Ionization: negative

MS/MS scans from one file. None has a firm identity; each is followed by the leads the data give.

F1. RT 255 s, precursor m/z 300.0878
(202.0788,0.077)
(258.0772,0.854) [C14H12NO4-]
(300.0879,1.000) [C16H14NO5- precursor]
Assignment: Likely formula C16H15NO5 ([M-H]-, ion C16H14NO5-). Likely class: Benzene and substituted derivatives.

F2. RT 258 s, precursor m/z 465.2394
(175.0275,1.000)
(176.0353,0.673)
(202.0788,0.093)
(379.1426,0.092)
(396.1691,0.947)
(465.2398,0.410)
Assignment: Formula candidates: C27H33N2O5-, score 0.81. Top candidate: [M-H]- of C27H34N2O5.

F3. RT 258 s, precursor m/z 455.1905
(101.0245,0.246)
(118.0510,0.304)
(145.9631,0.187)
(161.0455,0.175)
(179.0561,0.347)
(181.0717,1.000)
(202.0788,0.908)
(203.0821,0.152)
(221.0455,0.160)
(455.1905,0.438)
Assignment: Tentative composition C25H28NO7-. What was isolated is the M+1 isotope of that ion.

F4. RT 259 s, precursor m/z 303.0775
(231.0663,0.096)
(259.0613,0.141)
(276.0667,1.000) [C17H10NO3-]
(303.0786,0.693) [C18H11N2O3- precursor]
Assignment: Likely formula C18H12N2O3 ([M-H]-, ion C18H11N2O3-).
Ranked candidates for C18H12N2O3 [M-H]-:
- N#CC(=Cc1ccc(O)cc1)C(C#N)=Cc1ccc(O)c(O)c1, p=6%
- N#CC(O)(C#N)C(C(=O)c1ccccc1)C(=O)c1ccccc1, p=5%
- other, p=89%

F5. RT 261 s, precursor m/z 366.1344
(121.0295,0.076) [C7H5O2-]
(175.0276,1.000) [C9H5NO3-•]
(176.0353,0.323) [C9H6NO3-]
(202.0788,0.065)
(244.0978,0.056) [C14H14NO3-]
(297.0643,0.289) [C16H11NO5-•]
Assignment: Tentative composition C21H20NO5-.

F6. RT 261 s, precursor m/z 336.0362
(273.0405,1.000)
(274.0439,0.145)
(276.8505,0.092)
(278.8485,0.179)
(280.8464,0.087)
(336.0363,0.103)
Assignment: Formula candidates: C14H10NO9-, score 0.38.

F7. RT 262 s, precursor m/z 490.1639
(61.9884,0.198)
(175.0276,1.000) [C9H5NO3-•]
(176.0352,0.374) [C9H6NO3-]
(366.1346,0.191) [C21H20NO5-]
(385.1168,0.429) [C20H19NO7-•]
Assignment: Tentative composition C25H29ClNO7-. This ion alone may not settle the call.

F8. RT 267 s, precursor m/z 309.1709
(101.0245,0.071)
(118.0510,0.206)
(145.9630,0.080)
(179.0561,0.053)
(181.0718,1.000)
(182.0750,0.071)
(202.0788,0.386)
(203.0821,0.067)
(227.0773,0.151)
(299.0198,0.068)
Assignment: By mass alone: 118.0510 C4H8NO3-, 101.0245 C4H5O3-.
